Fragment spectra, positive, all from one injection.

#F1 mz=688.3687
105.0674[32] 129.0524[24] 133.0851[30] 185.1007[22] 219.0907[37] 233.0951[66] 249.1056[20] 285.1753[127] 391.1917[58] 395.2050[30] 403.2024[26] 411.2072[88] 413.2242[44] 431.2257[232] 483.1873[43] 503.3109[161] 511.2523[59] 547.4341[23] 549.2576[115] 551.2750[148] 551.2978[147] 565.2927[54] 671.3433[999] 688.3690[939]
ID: Precursor loses NH3 to 671.3433. Tentative formulas, best first: C32H59NNaO11S+, score 0.26. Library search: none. Retention 3.6 min.

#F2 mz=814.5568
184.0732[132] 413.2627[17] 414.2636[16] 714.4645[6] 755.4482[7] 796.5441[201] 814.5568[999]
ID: Tentative composition C44H81NO10P+. Retention 3.6 min.

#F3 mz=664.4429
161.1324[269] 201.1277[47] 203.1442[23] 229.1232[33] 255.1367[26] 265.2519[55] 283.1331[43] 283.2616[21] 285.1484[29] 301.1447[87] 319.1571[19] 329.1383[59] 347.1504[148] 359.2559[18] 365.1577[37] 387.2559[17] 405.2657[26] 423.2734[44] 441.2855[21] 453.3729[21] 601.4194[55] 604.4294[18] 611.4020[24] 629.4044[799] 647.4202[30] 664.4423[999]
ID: Main product ions: 629.4044 C37H57O8+, 161.1324 C12H17+. Tentative composition C37H62NO9+. (p = 0.64). Retention 3.7 min.

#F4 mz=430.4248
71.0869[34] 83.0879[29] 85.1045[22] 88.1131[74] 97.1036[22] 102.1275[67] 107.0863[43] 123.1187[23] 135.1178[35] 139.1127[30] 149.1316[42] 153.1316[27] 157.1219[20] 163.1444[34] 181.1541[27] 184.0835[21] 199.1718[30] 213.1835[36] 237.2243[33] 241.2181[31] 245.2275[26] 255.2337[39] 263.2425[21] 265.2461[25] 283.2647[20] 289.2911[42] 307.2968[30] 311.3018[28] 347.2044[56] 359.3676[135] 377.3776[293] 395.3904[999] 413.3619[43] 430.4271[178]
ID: Precursor loses H2O + NH3 to 395.3904. Assigned ions: 395.3904 C26H51O2+, 377.3776 C26H49O+, 359.3676 C26H47+, 107.0863 C8H11+. C26H56NO3+; most likely C26H52O3 as [M+NH4]+. No structure assigned. Likely class: Fatty Acyls. (p = 0.95). Retention 3.7 min.
Possible structures for C26H52O3 [M+NH4]+ (probability): 16-hydroxyhexacosanoic acid, CCCCCCCCCCC(O)CCCCCCCCCCCCCCC(=O)O (0.05); 17-hydroxyhexacosanoic acid, CCCCCCCCCC(O)CCCCCCCCCCCCCCCC(=O)O (0.04); 15-hydroxyhexacosanoic acid, CCCCCCCCCCCC(O)CCCCCCCCCCCCCC(=O)O (0.04); 14-hydroxyhexacosanoic acid, CCCCCCCCCCCCC(O)CCCCCCCCCCCCC(=O)O (0.04); 20-hydroxyhexacosanoic acid, CCCCCCC(O)CCCCCCCCCCCCCCCCCCC(=O)O (0.04); none of these (0.79)

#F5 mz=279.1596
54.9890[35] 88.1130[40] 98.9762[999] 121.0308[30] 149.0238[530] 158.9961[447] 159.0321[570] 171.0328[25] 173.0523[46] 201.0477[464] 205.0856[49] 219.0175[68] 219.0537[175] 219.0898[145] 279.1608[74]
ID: Reads as calcium adduct ion (CaC10H27N2O4+). (p = 0.73). Retention 3.8 min.

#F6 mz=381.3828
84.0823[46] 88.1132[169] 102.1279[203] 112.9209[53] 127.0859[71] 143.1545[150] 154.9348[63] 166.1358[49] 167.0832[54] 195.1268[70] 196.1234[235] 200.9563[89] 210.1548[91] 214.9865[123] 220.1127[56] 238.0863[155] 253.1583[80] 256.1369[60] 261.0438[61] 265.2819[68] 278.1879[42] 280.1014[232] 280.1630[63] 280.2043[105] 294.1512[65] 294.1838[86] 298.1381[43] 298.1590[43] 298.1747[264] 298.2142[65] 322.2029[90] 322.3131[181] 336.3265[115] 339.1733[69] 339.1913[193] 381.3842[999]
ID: Precursor loses C2H7N to 336.3265. By mass alone: 143.1545 C8H19N2+, 102.1279 C6H16N+, 88.1132 C5H14N+. No formula scored well. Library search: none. Retention 3.8 min.

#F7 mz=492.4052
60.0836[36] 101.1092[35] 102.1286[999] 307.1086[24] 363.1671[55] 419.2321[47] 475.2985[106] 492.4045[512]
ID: By mass alone: 102.1286 C6H16N+. Tentative formulas, best first: C30H54NO4+, score 0.41. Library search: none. Retention 3.8 min.

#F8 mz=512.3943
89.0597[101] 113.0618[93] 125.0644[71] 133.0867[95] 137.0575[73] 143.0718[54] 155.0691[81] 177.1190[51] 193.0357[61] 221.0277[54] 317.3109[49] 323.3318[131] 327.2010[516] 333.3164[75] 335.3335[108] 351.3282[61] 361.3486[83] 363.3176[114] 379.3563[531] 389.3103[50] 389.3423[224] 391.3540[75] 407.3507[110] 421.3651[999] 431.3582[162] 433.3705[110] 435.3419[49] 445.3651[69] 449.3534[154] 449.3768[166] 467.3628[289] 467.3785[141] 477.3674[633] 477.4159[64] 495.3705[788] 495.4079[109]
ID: Precursor loses NH3 to 495.3705. Ion formula C29H54NO6+; adduct and structure open. A better scan would help confirm this. Retention 3.8 min.

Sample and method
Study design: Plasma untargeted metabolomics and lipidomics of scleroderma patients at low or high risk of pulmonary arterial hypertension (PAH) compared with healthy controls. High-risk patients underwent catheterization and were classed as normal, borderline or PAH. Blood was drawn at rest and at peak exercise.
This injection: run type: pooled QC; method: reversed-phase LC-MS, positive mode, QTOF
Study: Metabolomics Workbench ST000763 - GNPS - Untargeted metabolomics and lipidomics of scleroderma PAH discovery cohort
